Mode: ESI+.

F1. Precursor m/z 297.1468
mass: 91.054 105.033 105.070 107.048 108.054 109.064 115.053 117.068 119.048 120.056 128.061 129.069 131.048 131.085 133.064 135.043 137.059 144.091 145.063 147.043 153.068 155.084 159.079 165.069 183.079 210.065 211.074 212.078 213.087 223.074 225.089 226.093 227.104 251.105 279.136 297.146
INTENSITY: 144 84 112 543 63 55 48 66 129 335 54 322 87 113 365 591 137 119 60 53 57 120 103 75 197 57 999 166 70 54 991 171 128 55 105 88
Likely formula C19H20O3 ([M+H]+, ion C19H21O3+). This scan alone may not settle the call. Elutes at 5.1 min.
Assigned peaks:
91.054 = C7H7+
105.033 = C7H5O+
105.070 = C8H9+
107.048 = C7H7O+
109.064 = C7H9O+
115.053 = C9H7+
117.068 = C9H9+
119.048 = C8H7O+
129.069 = C10H9+
131.048 = C9H7O+
131.085 = C10H11+
133.064 = C9H9O+
135.043 = C8H7O2+
137.059 = C8H9O2+
145.063 = C10H9O+
147.043 = C9H7O2+
153.068 = C12H9+
155.084 = C12H11+
159.079 = C11H11O+
165.069 = C13H9+
183.079 = C13H11O+
211.074 = C14H11O2+ (C5H10O lost)
223.074 = C15H11O2+ (C4H10O lost)
225.089 = C15H13O2+ (C4H8O lost)
227.104 = C15H15O2+ (C4H6O lost)
251.105 = C17H15O2+ (C2H6O lost)
279.136 = C19H19O2+ (H2O lost)
297.146 = precursor

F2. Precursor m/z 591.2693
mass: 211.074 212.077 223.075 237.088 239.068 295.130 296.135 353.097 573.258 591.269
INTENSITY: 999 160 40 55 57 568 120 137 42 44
Ranked ion formulas (unconfirmed): C33H39N2O8+ (score 0.17, explains 100%). Elutes at 5.1 min.

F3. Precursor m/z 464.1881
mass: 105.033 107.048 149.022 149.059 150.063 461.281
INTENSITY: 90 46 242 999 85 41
Likely formula C23H26O9 ([M+NH4]+, ion C23H30NO9+). This scan alone may not settle the call. Elutes at 5.2 min.
Assigned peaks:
105.033 = C7H5O+
107.048 = C7H7O+
149.022 = C8H5O3+
149.059 = C9H9O2+
Possible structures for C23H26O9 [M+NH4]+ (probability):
O=C(OCCOCCOC(=O)c1ccccc1C(=O)OCCOCCO)c1ccccc1 (in silico) 0.07
O=C(OCCOCCOCCOCCOC(=O)c1ccccc1C(=O)O)c1ccccc1 (in silico) 0.06
not listed 0.87

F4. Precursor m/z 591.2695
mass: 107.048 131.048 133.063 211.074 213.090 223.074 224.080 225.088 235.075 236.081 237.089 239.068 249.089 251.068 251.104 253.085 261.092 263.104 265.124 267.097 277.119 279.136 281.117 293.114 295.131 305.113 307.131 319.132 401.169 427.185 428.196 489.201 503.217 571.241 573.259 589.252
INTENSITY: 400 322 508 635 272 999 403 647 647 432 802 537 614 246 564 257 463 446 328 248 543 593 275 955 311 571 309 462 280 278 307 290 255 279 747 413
Neutral losses: H2O to 573.259. Ranked ion formulas (unconfirmed): C27H43O14+ (score 0.53, explains 96%); C33H39N2O8+ (score 0.09, explains 100%). Top candidate: [M+H]+ of C27H42O14. If C27H43O14+: peaks explained: 573.259 C27H41O13+, 503.217 C23H35O12+, 489.201 C22H33O12+, 427.185 C17H31O12+, 401.169 C15H29O12+, 319.132 C21H19O3+, 307.131 C20H19O3+, 305.113 C20H17O3+, 295.131 C19H19O3+, 293.114 C19H17O3+, 281.117 C18H17O3+, 279.136 C19H19O2+, 277.119 C19H17O2+, 265.124 C18H17O2+, 263.104 C18H15O2+, 261.092 C18H13O2+, 253.085 C16H13O3+, 251.104 C17H15O2+, 251.068 C16H11O3+, 249.089 C17H13O2+, 239.068 C15H11O3+, 237.089 C16H13O2+, 235.075 C16H11O2+, 225.088 C15H13O2+, 223.074 C15H11O2+, 213.090 C14H13O2+, 211.074 C14H11O2+, 133.063 C9H9O+, 131.048 C9H7O+, 107.048 C7H7O+. Elutes at 5.2 min.

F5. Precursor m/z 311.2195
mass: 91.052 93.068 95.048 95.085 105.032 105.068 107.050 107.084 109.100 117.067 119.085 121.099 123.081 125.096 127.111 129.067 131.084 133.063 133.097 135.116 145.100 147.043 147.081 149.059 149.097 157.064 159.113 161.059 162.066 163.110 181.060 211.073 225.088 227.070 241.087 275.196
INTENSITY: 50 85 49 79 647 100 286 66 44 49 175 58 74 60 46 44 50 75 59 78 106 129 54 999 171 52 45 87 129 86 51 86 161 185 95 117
Composition C18H31O4+; not identified further. This scan alone may not settle the call. Elutes at 5.2 min.
Assigned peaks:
91.052 = C7H7+
93.068 = C7H9+
95.048 = C6H7O+
95.085 = C7H11+
105.032 = C7H5O+
105.068 = C8H9+
107.050 = C7H7O+
107.084 = C8H11+
109.100 = C8H13+
119.085 = C9H11+
123.081 = C8H11O+
125.096 = C8H13O+
127.111 = C8H15O+
131.084 = C10H11+
133.063 = C9H9O+
135.116 = C10H15+
145.100 = C11H13+
147.043 = C9H7O2+
147.081 = C10H11O+
149.059 = C9H9O2+
149.097 = C10H13O+
157.064 = C11H9O+
161.059 = C10H9O2+
163.110 = C11H15O+

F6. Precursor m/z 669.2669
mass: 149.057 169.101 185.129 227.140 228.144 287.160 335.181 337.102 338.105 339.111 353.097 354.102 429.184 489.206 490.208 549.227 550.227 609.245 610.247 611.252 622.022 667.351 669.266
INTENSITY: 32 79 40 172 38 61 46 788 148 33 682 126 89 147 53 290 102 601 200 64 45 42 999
Ion formula probably C30H46NaO15+. Elutes at 5.3 min.
Assigned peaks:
149.057 = C7H10NaO2+
169.101 = C13H13+
287.160 = C16H24NaO3+
429.184 = C22H30NaO7+
489.206 = C24H34NaO9+
609.245 = C28H42NaO13+ (C2H4O2 lost)
669.266 = precursor

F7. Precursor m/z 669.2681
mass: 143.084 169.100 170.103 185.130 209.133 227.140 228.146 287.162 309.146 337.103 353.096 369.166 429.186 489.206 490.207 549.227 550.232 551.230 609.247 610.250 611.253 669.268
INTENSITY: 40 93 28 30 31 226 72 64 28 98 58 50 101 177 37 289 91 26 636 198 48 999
Ion formula probably C30H46NaO15+. This scan alone may not settle the call. Elutes at 5.3 min.
Assigned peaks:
209.133 = C16H17+
369.166 = C20H26NaO5+
429.186 = C22H30NaO7+
489.206 = C24H34NaO9+
609.247 = C28H42NaO13+ (C2H4O2 lost)
669.268 = precursor

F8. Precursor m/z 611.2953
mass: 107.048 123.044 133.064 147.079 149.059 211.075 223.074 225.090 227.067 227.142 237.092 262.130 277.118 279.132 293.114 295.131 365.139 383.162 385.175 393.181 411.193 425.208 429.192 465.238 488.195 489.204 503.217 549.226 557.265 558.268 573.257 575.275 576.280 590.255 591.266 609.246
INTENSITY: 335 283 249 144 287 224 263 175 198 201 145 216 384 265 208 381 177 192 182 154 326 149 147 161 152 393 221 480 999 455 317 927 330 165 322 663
Neutral losses: 2 H2O to 575.275, 3 H2O to 557.265, C6H10O4 to 465.238. Elutes at 5.3 min.

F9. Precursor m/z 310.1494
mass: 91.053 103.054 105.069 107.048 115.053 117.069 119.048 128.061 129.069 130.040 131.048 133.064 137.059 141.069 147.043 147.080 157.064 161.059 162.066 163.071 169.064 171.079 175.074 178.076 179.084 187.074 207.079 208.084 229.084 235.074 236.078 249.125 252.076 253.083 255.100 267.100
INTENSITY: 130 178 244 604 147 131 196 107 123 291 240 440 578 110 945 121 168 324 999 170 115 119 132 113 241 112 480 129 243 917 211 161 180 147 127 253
Reads as calcium adduct ion (CaC12H30O4S+). Elutes at 5.4 min.

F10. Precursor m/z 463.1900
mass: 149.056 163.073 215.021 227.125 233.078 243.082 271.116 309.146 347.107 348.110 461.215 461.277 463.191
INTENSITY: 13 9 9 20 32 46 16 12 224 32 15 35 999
Likely formula C22H32O9 ([M+Na]+, ion C22H32NaO9+). Elutes at 5.4 min.
Assigned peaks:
149.056 = C7H10NaO2+
163.073 = C8H12NaO2+
215.021 = C8H7O7+
347.107 = C16H20NaO7+
463.191 = precursor

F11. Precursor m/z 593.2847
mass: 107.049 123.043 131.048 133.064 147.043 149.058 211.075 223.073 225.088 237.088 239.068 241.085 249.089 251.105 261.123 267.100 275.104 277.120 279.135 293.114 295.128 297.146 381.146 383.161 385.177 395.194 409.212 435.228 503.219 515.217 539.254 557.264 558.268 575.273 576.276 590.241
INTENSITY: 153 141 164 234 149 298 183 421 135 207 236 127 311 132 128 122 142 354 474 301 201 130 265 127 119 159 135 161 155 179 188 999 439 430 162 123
Neutral losses: H2O to 575.273, 2 H2O to 557.264, 3 H2O to 539.254. Ranked ion formulas (unconfirmed): C33H41N2O8+ (score 0.24, explains 100%); C26H46N2O11P+ (score 0.18, explains 100%). Elutes at 5.4 min.

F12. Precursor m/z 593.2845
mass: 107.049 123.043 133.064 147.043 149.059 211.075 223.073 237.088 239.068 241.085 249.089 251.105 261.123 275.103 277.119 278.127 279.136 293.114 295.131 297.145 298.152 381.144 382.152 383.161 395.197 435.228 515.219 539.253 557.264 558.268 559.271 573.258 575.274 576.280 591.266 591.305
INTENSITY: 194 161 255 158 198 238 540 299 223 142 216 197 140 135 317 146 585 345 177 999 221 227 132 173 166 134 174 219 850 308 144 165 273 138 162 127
The ion at 297.145 would be the monomer if this is a proton-bound dimer. Neutral losses: H2O to 575.274, 2 H2O to 557.264, 3 H2O to 539.253. Ranked ion formulas (unconfirmed): C33H41N2O8+ (score 0.19, explains 100%); C26H46N2O11P+ (score 0.12, explains 100%). Elutes at 5.4 min.

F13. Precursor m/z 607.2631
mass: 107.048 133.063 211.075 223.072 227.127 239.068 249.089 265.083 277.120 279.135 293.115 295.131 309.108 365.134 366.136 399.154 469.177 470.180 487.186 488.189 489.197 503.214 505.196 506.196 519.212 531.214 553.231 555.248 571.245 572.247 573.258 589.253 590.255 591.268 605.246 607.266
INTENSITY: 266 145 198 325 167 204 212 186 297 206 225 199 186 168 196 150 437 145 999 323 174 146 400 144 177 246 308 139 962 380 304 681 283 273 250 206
Neutral losses: H2O to 589.253, 2 H2O to 571.245, 3 H2O to 553.231. Ranked ion formulas (unconfirmed): C33H39N2O9+ (score 0.10, explains 100%). Elutes at 5.5 min.

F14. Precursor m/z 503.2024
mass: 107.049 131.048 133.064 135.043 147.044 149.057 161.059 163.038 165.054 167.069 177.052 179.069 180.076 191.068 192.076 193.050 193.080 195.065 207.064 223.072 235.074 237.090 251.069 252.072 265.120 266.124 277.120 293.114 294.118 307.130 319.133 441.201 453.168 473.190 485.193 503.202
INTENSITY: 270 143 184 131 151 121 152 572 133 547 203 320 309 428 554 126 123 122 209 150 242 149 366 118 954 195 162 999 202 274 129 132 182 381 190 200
Likely formula C30H30O7 ([M+H]+, ion C30H31O7+). Elutes at 5.5 min.
Assigned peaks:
107.049 = C7H7O+
131.048 = C9H7O+
133.064 = C9H9O+
135.043 = C8H7O2+
147.044 = C9H7O2+
161.059 = C10H9O2+
163.038 = C9H7O3+
165.054 = C9H9O3+
167.069 = C9H11O3+
179.069 = C10H11O3+
191.068 = C11H11O3+
193.050 = C10H9O4+
195.065 = C10H11O4+
207.064 = C11H11O4+
223.072 = C15H11O2+
235.074 = C16H11O2+
237.090 = C16H13O2+
251.069 = C16H11O3+
265.120 = C18H17O2+
277.120 = C19H17O2+
293.114 = C19H17O3+
307.130 = C20H19O3+
319.133 = C21H19O3+
441.201 = C29H29O4+ (CH2O3 lost)
453.168 = C29H25O5+ (CH6O2 lost)
473.190 = C29H29O6+ (CH2O lost)
485.193 = C30H29O6+ (H2O lost)
503.202 = precursor

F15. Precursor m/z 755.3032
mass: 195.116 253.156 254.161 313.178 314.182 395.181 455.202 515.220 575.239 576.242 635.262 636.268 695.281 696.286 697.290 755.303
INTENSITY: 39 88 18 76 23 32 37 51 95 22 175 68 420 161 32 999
Ion formula probably C34H52NaO17+. Elutes at 5.5 min.
Assigned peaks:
455.202 = C24H32NaO7+
515.220 = C26H36NaO9+
575.239 = C28H40NaO11+
695.281 = C32H48NaO15+ (C2H4O2 lost)
755.303 = precursor

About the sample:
Species: Homo sapiens
Mass spectrometer: maXis
Preparation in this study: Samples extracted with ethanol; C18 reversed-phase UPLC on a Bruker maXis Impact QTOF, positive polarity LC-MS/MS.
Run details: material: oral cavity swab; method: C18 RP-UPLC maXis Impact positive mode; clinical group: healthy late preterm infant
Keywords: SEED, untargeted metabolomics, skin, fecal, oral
